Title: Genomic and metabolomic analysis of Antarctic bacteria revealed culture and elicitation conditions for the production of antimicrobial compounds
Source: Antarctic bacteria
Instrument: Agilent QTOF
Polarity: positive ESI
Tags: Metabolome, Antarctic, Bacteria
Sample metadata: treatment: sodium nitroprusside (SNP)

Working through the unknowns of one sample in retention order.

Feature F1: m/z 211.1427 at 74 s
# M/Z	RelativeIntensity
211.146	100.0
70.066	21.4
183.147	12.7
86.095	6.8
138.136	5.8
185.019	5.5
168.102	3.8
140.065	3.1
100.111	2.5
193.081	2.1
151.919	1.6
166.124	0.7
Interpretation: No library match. Tentative formulas, best first: C11H19N2O2+ 0.61. If C11H19N2O2+: fragments: 183.147 C10H19N2O+, 168.102 C9H14NO2+, 100.111 C6H14N+, 86.095 C5H12N+, 70.066 C4H8N+. Neutral losses: CO to 183.147.

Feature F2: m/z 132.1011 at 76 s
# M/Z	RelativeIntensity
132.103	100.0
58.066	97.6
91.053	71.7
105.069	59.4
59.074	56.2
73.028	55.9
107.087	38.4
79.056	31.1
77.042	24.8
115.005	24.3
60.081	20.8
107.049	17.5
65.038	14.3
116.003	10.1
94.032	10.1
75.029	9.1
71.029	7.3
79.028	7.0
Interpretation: Likely formula C6H14NO2 ([M]+, ion C6H14NO2+).
Assigned peaks: 58.066 = C3H8N+ (C3H6O2 lost) | 60.081 = C3H10N+ (C3H4O2 lost) | 65.038 = C5H5+ (CH9NO2 lost) | 73.028 = C3H5O2+ (C3H9N lost) | 79.056 = C6H7+ (2 H2O + NH3 lost) | 132.103 = C6H14NO2+ (precursor)
Possible structures (probability): (2-hydroxy-3-oxopropyl)-trimethylazanium, C[N+](C)(C)CC(O)C=O as [M]+: 0.11 | Beta-alanine betaine, C[N+](C)(C)CCC(=O)[O-] as [M+H]+: 0.08 | not listed: 0.81

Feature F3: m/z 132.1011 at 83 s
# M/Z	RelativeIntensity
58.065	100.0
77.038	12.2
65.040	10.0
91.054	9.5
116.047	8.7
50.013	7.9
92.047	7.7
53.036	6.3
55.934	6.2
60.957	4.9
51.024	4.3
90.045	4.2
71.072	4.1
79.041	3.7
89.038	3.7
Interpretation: The ion is C6H14NO2+. A better scan would help confirm this.
Assigned peaks: 51.024 = C4H3+ (C2H11NO2 lost) | 58.065 = C3H8N+ (C3H6O2 lost) | 65.040 = C5H5+ (CH9NO2 lost)

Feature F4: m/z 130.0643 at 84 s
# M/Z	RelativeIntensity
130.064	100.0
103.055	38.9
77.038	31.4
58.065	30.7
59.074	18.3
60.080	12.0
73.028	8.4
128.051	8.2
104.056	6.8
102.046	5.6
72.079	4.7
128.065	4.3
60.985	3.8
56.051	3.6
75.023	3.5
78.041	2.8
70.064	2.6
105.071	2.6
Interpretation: The ion is C9H8N+.

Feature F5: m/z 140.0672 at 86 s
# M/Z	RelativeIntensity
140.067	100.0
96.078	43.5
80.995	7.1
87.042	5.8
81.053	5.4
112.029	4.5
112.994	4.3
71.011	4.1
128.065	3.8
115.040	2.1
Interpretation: Best ion formula, uncertain: C5H11NNaO2+.
Assigned peaks: 71.011 = CH4NaO2+ (C4H7N lost) | 80.995 = C2H2NaO2+ (C3H9N lost) | 96.078 = C4H11NNa+ (CO2 lost) | 140.067 = C5H11NNaO2+ (precursor)

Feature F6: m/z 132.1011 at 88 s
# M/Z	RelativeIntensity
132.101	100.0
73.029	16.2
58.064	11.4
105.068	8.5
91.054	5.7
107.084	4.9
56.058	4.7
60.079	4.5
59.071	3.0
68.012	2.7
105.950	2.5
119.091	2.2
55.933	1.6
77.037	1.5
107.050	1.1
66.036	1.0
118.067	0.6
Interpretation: The ion is C6H14NO2+. A better scan would help confirm this.

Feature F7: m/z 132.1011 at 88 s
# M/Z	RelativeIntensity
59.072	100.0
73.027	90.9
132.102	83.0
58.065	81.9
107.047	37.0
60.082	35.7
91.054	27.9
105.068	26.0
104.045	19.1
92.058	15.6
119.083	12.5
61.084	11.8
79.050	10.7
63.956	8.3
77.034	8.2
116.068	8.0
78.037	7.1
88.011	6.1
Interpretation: The ion is C6H14NO2+. A better scan would help confirm this.
Assigned peaks: 58.065 = C3H8N+ (C3H6O2 lost) | 60.082 = C3H10N+ (C3H4O2 lost) | 73.027 = C3H5O2+ (C3H9N lost) | 132.102 = C6H14NO2+ (precursor)
Possible structures (probability): (2-hydroxy-3-oxopropyl)-trimethylazanium, C[N+](C)(C)CC(O)C=O as [M]+: 0.08 | Beta-alanine betaine, C[N+](C)(C)CCC(=O)[O-] as [M+H]+: 0.07 | not listed: 0.85

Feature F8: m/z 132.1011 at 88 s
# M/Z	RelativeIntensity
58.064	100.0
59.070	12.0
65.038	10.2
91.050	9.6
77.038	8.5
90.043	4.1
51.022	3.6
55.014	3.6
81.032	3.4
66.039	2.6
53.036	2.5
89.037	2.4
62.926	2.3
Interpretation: The ion is C6H14NO2+. A better scan would help confirm this.
Assigned peaks: 58.064 = C3H8N+ (C3H6O2 lost) | 65.038 = C5H5+ (CH9NO2 lost)
Possible structures (probability): Alanine betaine, CC(C(=O)[O-])[N+](C)(C)C as [M+H]+: 0.30 | (2-methoxy-2-oxoethyl)-trimethylazanium, COC(=O)C[N+](C)(C)C as [M]+: 0.06 | Beta-alanine betaine, C[N+](C)(C)CCC(=O)[O-] as [M+H]+: 0.04 | (3-hydroxy-2-oxopropyl)-trimethylazanium, C[N+](C)(C)CC(=O)CO as [M]+: 0.03 | not listed: 0.57

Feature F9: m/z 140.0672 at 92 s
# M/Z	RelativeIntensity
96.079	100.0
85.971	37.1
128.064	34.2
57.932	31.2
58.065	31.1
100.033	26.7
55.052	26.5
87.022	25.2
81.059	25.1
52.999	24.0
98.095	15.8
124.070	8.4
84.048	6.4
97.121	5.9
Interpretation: The ion is C5H11NNaO2+. A better scan would help confirm this.

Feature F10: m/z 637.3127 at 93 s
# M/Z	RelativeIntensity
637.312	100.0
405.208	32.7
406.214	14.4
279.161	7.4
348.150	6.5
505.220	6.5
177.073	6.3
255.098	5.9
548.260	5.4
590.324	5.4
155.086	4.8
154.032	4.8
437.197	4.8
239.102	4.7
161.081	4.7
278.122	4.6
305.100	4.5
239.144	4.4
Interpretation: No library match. No confident formula. Low-mass fragments fit 155.086 C12H11+.

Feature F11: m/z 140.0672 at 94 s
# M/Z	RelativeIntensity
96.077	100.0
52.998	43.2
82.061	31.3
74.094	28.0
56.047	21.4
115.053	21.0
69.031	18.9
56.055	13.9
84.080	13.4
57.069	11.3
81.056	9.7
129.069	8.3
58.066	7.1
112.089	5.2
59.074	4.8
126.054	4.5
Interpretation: Likely formula C5H11NO2 ([M+Na]+, ion C5H11NNaO2+). A better scan would help confirm this.
Assigned peaks: 57.069 = C4H9+ (CH2NNaO2 lost) | 58.066 = C3H8N+ (C2H3NaO2 lost) | 69.031 = C2H6NaO+ (C3H5NO lost) | 82.061 = C3H9NNa+ (C2H2O2 lost) | 96.077 = C4H11NNa+ (CO2 lost) | 126.054 = C4H9NNaO2+ (CH2 lost)

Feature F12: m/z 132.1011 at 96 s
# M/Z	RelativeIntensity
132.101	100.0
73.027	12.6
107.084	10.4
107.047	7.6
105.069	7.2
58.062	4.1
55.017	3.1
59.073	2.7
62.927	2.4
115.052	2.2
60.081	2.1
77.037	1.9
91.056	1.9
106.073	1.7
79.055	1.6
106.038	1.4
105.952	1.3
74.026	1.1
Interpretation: The ion is C6H14NO2+. A better scan would help confirm this.

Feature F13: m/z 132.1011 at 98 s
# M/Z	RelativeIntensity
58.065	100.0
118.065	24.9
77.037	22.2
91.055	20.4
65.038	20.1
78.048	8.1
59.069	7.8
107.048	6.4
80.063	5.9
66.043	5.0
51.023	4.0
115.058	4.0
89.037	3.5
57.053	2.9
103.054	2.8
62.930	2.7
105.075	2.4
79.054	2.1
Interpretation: The ion is C6H14NO2+. A better scan would help confirm this.
Assigned peaks: 58.065 = C3H8N+ (C3H6O2 lost) | 65.038 = C5H5+ (CH9NO2 lost)

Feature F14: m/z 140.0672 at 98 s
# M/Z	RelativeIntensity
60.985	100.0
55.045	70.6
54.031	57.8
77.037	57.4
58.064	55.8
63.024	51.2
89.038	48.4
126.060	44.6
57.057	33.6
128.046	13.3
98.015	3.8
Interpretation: Best ion formula, uncertain: C5H11NNaO2+. A better scan would help confirm this.

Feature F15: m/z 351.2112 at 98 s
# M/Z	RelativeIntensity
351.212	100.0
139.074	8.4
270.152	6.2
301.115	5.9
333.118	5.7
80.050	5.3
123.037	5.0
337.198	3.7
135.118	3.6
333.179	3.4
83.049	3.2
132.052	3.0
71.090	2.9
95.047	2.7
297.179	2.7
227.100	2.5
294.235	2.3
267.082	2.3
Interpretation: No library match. No confident formula. Neutral losses: 3 H2O to 297.179. Low-mass fragments fit 80.050 C5H6N+.

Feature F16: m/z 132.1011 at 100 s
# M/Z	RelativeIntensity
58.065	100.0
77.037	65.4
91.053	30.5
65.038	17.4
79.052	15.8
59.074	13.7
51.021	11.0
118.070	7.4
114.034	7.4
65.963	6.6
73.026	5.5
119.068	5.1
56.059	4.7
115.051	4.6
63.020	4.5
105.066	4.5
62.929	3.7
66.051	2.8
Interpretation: The ion is C6H14NO2+. A better scan would help confirm this.
Assigned peaks: 51.021 = C4H3+ (C2H11NO2 lost) | 58.065 = C3H8N+ (C3H6O2 lost) | 65.038 = C5H5+ (CH9NO2 lost)
Possible structures (probability): (2-hydroxy-3-oxopropyl)-trimethylazanium, C[N+](C)(C)CC(O)C=O as [M]+: 0.17 | Beta-alanine betaine, C[N+](C)(C)CCC(=O)[O-] as [M+H]+: 0.13 | not listed: 0.70

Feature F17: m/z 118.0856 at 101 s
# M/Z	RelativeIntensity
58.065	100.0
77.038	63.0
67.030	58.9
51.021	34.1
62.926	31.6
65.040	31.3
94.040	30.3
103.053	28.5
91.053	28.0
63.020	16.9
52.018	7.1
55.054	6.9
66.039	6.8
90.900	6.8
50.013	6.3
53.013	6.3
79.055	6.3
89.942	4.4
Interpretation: The ion is C5H12NO2+. Much of the strong signal is not assigned to this ion.

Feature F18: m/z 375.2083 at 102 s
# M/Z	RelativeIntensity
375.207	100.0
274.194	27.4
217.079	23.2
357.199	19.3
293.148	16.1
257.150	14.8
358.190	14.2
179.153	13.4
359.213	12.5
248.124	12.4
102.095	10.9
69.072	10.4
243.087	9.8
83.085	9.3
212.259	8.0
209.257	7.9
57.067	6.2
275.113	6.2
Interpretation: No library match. No confident formula. Neutral losses: H2O to 357.199. Low-mass fragments fit 83.085 C6H11+.

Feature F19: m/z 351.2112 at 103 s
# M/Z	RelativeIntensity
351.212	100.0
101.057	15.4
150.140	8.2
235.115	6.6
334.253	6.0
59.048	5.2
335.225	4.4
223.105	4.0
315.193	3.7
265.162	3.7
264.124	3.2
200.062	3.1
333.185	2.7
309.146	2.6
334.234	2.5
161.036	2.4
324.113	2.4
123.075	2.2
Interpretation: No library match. No confident formula. Neutral losses: 2 H2O to 315.193. Low-mass fragments fit 59.048 C3H7O+.

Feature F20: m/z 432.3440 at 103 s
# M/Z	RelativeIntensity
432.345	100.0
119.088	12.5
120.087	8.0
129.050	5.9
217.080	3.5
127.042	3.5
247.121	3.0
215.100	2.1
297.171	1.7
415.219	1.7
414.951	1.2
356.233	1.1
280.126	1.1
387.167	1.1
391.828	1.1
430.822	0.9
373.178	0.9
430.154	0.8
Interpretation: Best ion formula, uncertain: C27H46NO3+. A better scan would help confirm this.

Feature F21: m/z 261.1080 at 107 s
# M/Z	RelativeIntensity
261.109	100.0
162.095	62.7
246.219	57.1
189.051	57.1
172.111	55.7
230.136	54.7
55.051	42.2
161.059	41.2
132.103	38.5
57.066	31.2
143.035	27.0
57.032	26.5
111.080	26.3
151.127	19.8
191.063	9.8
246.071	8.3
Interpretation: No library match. No confident formula. Low-mass fragments fit 132.103 C6H14NO2+, 57.032 C3H5O+.

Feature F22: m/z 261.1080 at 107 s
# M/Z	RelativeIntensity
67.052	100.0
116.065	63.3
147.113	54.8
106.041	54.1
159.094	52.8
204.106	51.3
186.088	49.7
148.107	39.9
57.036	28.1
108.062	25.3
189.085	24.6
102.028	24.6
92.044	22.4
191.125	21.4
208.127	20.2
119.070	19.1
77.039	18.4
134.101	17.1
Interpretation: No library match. No confident formula. Low-mass fragments fit 77.039 C6H5+.

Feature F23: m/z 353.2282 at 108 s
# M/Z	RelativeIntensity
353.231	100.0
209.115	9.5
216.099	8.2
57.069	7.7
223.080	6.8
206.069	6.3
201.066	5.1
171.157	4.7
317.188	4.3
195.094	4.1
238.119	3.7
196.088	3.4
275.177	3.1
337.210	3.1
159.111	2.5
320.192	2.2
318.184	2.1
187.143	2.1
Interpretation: Best ion formula, uncertain: C18H34NaO5+. A better scan would help confirm this.

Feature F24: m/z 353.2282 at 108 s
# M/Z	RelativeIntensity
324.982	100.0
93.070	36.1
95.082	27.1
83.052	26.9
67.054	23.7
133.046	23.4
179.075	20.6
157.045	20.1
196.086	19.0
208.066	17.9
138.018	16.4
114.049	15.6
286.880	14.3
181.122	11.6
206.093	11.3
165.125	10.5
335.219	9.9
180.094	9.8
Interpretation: Best ion formula, uncertain: C18H34NaO5+. A better scan would help confirm this. Much of the strong signal is not assigned to this ion.

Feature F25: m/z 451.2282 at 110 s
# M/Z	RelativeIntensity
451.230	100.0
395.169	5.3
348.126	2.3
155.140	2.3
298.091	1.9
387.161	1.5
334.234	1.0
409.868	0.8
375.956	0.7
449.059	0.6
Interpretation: The ion is C22H36NaO8+. This ion alone may not settle the call.
